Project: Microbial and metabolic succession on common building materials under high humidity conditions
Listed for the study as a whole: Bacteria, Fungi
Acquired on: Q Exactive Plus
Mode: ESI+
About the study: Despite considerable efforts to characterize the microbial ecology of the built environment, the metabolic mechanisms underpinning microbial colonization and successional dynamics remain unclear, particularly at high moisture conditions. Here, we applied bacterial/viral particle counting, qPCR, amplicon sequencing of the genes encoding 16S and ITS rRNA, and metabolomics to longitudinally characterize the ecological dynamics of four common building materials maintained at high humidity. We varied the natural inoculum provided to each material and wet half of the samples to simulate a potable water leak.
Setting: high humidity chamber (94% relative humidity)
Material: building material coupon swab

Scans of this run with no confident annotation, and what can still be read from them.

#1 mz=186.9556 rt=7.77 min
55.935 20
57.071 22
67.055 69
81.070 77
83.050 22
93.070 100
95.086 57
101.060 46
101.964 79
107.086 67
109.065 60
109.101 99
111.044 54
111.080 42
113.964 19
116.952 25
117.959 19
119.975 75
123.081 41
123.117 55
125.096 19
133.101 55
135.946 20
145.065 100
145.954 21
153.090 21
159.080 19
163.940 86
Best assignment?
Likely inorganic or metal-containing ion. (p = 0.80)

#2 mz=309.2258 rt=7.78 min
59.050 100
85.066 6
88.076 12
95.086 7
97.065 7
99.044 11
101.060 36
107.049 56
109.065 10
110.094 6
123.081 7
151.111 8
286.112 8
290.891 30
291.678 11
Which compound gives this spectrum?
C15H33O6+; most likely C15H32O6 as [M+H]+. No structure assigned. This scan alone may not settle the call. (p = 0.80).
Peak formulas, by exact mass: 59.050 = C3H7O+ | 95.086 = C7H11+ | 97.065 = C6H9O+ | 99.044 = C5H7O2+ | 101.060 = C5H9O2+ | 107.049 = C7H7O+ | 109.065 = C7H9O+ | 123.081 = C8H11O+
Chance of each structure for C15H32O6 [M+H]+: PPG (5), CC(O)COC(C)COC(C)COC(C)COC(C)CO (0.29) | CC(O)COC(C)COCC(C)OCC(C)OCC(C)O (0.04) | not listed (0.67)

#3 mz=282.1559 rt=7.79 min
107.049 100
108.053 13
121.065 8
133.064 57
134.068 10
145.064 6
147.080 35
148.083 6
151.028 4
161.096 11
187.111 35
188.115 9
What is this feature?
Fragments with one fitting formula: 121.065 C8H9O+, 107.049 C7H7O+.

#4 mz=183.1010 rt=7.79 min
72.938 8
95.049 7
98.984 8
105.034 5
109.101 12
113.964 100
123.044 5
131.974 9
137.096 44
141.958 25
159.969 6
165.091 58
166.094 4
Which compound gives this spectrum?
C10H15O3+; most likely C10H14O3 as [M+H]+. No structure assigned. Much of the strong signal is not assigned to this ion.

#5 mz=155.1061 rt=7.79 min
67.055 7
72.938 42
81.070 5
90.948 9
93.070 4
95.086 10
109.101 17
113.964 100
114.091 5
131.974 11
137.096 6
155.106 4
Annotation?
C9H15O2+; most likely C9H14O2 as [M+H]+. No structure assigned. Much of the strong signal is not assigned to this ion.

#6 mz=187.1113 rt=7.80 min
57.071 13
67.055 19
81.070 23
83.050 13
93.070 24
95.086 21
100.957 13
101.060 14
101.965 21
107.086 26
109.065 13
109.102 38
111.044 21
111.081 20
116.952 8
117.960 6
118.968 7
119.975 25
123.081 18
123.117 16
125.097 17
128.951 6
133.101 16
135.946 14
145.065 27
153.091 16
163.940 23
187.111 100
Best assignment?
Tentative composition C13H15O+. This scan alone may not settle the call.

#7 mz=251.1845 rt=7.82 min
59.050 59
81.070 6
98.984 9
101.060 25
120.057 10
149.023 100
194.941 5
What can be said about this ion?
Tentative composition C12H27O5+. Another ion of the same compound would help confirm this. Much of the strong signal is not assigned to this ion.

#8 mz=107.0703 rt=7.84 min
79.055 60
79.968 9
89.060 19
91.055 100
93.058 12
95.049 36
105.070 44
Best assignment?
Composition C4H11O3+; not identified further. This scan alone may not settle the call.
